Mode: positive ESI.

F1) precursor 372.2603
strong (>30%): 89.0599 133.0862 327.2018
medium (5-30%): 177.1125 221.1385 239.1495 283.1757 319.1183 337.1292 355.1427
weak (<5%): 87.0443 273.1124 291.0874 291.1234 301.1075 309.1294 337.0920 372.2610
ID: Fragments with one fitting formula: 133.0862 C6H13O3+, 89.0599 C4H9O2+. Commonly read as 133.0862 (polyethylene glycol unit), 89.0599 (polyethylene glycol unit), though other structures fit. It comes off at 195 s.

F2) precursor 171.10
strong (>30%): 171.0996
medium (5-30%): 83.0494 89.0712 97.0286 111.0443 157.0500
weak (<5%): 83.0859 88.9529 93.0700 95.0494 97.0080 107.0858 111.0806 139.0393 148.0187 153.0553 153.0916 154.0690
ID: Fragments with one fitting formula: 111.0806 C7H11O+, 111.0443 C6H7O2+, 107.0858 C8H11+, 97.0286 C5H5O2+, 95.0494 C6H7O+, 93.0700 C7H9+, 83.0859 C6H11+, 83.0494 C5H7O+. It comes off at 195 s.

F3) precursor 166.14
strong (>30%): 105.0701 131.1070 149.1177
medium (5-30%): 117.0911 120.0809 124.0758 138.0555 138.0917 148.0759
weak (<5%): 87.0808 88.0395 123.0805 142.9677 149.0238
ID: Unassigned. It comes off at 196 s.

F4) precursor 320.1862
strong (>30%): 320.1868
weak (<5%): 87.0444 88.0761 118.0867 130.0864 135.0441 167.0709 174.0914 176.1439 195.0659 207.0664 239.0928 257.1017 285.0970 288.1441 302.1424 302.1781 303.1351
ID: Fragments with one fitting formula: 167.0709 C9H11O3+, 130.0864 C6H12NO2+, 118.0867 C5H12NO2+, 88.0761 C4H10NO+, 87.0444 C4H7O2+. It comes off at 196 s.

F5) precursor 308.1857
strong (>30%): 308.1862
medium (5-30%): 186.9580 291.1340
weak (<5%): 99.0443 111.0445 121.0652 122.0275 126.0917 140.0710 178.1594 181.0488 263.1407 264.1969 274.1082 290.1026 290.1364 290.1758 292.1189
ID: Fragments with one fitting formula: 140.0710 C7H10NO2+, 126.0917 C7H12NO+, 121.0652 C8H9O+, 111.0445 C6H7O2+, 99.0443 C5H7O2+. It comes off at 197 s.

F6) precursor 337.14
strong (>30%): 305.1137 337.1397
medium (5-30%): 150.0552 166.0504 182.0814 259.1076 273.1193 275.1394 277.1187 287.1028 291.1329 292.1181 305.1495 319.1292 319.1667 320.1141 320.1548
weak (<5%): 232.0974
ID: Unassigned. It comes off at 197 s.

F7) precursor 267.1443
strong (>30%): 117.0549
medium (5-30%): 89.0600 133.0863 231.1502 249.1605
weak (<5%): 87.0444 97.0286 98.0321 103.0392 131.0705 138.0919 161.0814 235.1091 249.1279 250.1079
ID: Fragments with one fitting formula: 133.0863 C6H13O3+, 117.0549 C5H9O3+, 89.0600 C4H9O2+. Commonly read as 89.0600 (polyethylene glycol unit), though other structures fit. It comes off at 198 s.

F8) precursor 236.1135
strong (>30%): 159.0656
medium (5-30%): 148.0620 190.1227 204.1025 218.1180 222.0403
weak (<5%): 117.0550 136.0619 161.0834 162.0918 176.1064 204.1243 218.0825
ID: Fragments with one fitting formula: 159.0656 C7H11O4+, 148.0620 C6H6N5+. It comes off at 199 s.

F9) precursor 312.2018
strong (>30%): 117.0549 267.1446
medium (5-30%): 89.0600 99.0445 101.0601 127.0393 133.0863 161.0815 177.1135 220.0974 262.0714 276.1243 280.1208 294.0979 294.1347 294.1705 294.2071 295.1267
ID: Fragments with one fitting formula: 133.0863 C6H13O3+, 101.0601 C5H9O2+, 99.0445 C5H7O2+, 89.0600 C4H9O2+. Commonly read as 133.0863 (polyethylene glycol unit), 89.0600 (polyethylene glycol unit), though other structures fit. It comes off at 199 s.

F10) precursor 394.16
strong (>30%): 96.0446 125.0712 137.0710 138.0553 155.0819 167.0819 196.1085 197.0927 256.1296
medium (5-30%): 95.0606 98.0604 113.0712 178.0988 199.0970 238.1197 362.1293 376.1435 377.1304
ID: Fragments with one fitting formula: 167.0819 C8H11N2O2+, 155.0819 C7H11N2O2+, 138.0553 C7H8NO2+, 137.0710 C7H9N2O+, 125.0712 C6H9N2O+, 113.0712 C5H9N2O+, 98.0604 C5H8NO+, 96.0446 C5H6NO+, 95.0606 C5H7N2+. It comes off at 200 s.

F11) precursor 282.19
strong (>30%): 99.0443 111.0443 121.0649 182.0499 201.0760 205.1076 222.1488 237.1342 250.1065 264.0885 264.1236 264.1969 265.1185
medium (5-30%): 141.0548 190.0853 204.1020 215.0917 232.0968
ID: Fragments with one fitting formula: 121.0649 C8H9O+. It comes off at 201 s.

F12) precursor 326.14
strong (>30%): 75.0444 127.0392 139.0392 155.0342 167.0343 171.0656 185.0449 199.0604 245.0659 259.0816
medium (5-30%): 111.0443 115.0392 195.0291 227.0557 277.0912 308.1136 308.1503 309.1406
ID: Fragments with one fitting formula: 155.0342 C7H7O4+, 139.0392 C7H7O3+, 127.0392 C6H7O3+, 115.0392 C5H7O3+, 111.0443 C6H7O2+, 75.0444 C3H7O2+. It comes off at 202 s.

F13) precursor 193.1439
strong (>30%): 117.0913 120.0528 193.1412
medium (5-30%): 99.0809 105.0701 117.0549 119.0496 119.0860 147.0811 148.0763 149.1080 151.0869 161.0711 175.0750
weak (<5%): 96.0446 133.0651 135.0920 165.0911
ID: Fragments with one fitting formula: 149.1080 C9H13N2+, 117.0913 C6H13O2+. It comes off at 203 s.

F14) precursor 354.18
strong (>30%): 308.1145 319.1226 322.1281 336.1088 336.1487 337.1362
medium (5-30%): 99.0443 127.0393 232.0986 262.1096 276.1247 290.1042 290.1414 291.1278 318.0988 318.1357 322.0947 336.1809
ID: Fragments with one fitting formula: 127.0393 C6H7O3+, 99.0443 C5H7O2+. It comes off at 203 s.

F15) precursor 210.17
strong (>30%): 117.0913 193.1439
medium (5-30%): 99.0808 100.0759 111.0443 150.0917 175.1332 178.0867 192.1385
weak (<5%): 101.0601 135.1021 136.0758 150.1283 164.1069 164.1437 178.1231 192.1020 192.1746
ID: No confident match or formula. It comes off at 204 s.

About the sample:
Source given for the study: environmental samples
MS platform: Q Exactive
Study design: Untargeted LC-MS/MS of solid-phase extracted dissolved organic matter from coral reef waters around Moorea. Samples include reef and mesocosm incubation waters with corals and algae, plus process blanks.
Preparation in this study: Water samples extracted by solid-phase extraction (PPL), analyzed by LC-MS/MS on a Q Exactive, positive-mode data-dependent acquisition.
Extract: solid-phase extraction (PPL)
Material: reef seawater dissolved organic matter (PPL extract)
Setting: coral reef, Moorea
Data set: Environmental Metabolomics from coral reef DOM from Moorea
